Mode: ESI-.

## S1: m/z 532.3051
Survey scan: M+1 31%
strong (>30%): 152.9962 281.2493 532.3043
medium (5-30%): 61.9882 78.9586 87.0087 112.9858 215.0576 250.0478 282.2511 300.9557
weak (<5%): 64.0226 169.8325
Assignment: Best ion formula, uncertain: C26H47NO8P-. Likely class: Glycerophospholipids. Observed at 309 s. Energy setting: 28.
Annotated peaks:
532.3043: C26H47NO8P- precursor
281.2493: C18H33O2-
152.9962: C3H6O5P-
87.0087: C3H3O3-
78.9586: O3P-

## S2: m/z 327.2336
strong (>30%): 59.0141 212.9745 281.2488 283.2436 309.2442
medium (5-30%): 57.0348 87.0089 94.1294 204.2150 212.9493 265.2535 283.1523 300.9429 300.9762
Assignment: Best ion formula, uncertain: C22H31O2-. The spectrum may be mixed. Observed at 299 s. Energy setting: 28.

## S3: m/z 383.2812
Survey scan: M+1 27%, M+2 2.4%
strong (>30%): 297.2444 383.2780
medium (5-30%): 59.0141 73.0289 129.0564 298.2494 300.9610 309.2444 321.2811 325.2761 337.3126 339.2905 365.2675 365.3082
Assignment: Precursor loses CO2 to 339.2905. Candidate ion formulas, none certain: C22H39O5- (54% of fragment height). Under C22H39O5-: assigned ions: 339.2905 C21H39O3-, 325.2761 C20H37O3-, 321.2811 C21H37O2-, 309.2444 C19H33O3-, 297.2444 C18H33O3-, 129.0564 C6H9O3-, 73.0289 C3H5O2-, 59.0141 C2H3O2-. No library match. Observed at 303 s. Energy setting: 28.

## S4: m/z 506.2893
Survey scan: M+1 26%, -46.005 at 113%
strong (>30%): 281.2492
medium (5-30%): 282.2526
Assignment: Best ion formula, uncertain: C24H45NO8P-. Likely class: Glycerophospholipids. Observed at 310 s. Energy setting: 28.
Annotated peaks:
281.2492: C18H33O2-

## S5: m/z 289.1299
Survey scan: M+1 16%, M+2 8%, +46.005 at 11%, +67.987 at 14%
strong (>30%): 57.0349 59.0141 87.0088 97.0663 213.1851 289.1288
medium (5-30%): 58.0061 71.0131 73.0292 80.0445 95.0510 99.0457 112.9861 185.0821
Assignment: Best ion formula, uncertain: C13H21O7-. Observed at 310 s. Energy setting: 28.
Annotated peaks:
289.1288: C13H21O7- precursor
185.0821: C9H13O4-
99.0457: C5H7O2-
97.0663: C6H9O-
95.0510: C6H7O-
87.0088: C3H3O3-
73.0292: C3H5O2-
71.0131: C3H3O2-
59.0141: C2H3O2-
57.0349: C3H5O-

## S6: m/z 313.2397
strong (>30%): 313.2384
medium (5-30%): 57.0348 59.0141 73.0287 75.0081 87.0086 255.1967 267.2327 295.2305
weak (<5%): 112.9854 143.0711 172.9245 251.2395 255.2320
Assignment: Best ion formula, uncertain: C18H33O4-. The spectrum may be mixed. Observed at 306 s. Energy setting: 28.
Annotated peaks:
313.2384: C18H33O4- precursor
267.2327: C17H31O2- (loss of CH2O2)
255.1967: C15H27O3- (loss of C3H6O)
251.2395: C17H31O- (loss of CH2O3)
143.0711: C7H11O3-
87.0086: C3H3O3-
75.0081: C2H3O3-
73.0287: C3H5O2-
59.0141: C2H3O2-
57.0348: C3H5O-

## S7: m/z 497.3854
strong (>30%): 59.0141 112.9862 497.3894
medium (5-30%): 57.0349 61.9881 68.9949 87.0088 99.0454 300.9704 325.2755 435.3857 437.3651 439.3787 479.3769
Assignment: Fragments with one fitting formula: 99.0454 C5H7O2-, 87.0088 C3H3O3-, 59.0141 C2H3O2-, 57.0349 C3H5O-. No confident formula. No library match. The spectrum may be mixed. Observed at 310 s. Energy setting: 28.

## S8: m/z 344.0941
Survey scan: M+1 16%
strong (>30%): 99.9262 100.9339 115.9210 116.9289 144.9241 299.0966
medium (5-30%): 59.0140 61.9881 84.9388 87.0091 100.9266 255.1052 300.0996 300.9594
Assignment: Fragments with one fitting formula: 87.0091 C3H3O3-, 59.0140 C2H3O2-. No confident formula. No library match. Observed at 303 s. Energy setting: 28.

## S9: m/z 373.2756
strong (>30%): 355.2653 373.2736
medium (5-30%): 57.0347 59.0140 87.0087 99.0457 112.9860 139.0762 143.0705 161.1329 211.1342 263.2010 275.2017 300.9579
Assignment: Best ion formula, uncertain: C24H37O3-. This scan alone may not settle the call. The spectrum may be mixed. Observed at 306 s. Energy setting: 28.
Annotated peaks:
373.2736: C24H37O3- precursor
355.2653: C24H35O2- (loss of H2O)
275.2017: C18H27O2- (loss of C6H10O)
263.2010: C17H27O2-
211.1342: C12H19O3-
161.1329: C12H17-
139.0762: C8H11O2-
99.0457: C5H7O2-
87.0087: C3H3O3-
59.0140: C2H3O2-
57.0347: C3H5O-

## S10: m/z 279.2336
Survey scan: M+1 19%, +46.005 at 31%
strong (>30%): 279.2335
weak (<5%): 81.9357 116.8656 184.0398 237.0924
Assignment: Best ion formula, uncertain: C18H31O2-. May be an in-source fragment. Observed at 304 s. Energy setting: 28.

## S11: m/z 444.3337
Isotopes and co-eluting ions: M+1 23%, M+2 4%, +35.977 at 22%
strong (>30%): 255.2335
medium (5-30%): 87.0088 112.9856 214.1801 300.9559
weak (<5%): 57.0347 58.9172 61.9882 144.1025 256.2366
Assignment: Ion C24H46NO6-, likely [M+HCOO]- of C23H45NO4; structure open. Likely class: Fatty Acyls. Observed at 303 s. Energy setting: 28.
Annotated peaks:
255.2335: C16H31O2-
87.0088: C3H3O3-

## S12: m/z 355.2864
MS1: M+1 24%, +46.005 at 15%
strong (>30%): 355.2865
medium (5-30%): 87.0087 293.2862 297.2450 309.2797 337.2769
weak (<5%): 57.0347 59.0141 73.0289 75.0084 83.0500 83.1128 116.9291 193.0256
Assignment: Composition C21H39O4-; not identified further. Likely class: Fatty Acyls. Observed at 305 s. Energy setting: 28.
Annotated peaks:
355.2865: C21H39O4- precursor
309.2797: C20H37O2- (loss of CH2O2)
297.2450: C18H33O3- (loss of C3H6O)
293.2862: C20H37O- (loss of CH2O3)
87.0087: C3H3O3-
83.0500: C5H7O-
75.0084: C2H3O3-
73.0289: C3H5O2-
59.0141: C2H3O2-
57.0347: C3H5O-

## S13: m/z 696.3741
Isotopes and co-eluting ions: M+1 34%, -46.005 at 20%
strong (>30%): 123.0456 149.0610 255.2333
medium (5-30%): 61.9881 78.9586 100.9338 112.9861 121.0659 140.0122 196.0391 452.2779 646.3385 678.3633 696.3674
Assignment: Best ion formula, uncertain: C32H59NO13P-. This ion alone may not settle the call. Observed at 307 s. Energy setting: 28.
Annotated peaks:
696.3674: C32H59NO13P- precursor
678.3633: C32H57NO12P- (loss of H2O)
646.3385: C31H53NO11P- (loss of CH6O2)
452.2779: C21H43NO7P-
255.2333: C16H31O2-
196.0391: C5H11NO5P-
149.0610: C9H9O2-
140.0122: C2H7NO4P-
123.0456: C7H7O2-
121.0659: C8H9O-
78.9586: O3P-

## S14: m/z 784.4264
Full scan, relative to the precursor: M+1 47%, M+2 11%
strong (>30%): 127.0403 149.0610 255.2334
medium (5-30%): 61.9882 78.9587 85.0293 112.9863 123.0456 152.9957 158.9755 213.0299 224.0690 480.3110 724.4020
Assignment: Fragments with one fitting formula: 127.0403 C6H7O3-, 123.0456 C7H7O2-, 85.0293 C4H5O2-. No confident formula. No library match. Observed at 302 s. Energy setting: 28.

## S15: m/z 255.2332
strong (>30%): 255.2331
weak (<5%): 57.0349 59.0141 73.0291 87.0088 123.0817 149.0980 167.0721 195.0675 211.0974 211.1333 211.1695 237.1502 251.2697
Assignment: Composition C16H31O2-; not identified further. May be an in-source fragment. The spectrum may be mixed. Observed at 309 s. Energy setting: 28.

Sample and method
Source: Mus musculus
Acquired on: Thermo Q Exactive HF hybrid Orbitrap
Run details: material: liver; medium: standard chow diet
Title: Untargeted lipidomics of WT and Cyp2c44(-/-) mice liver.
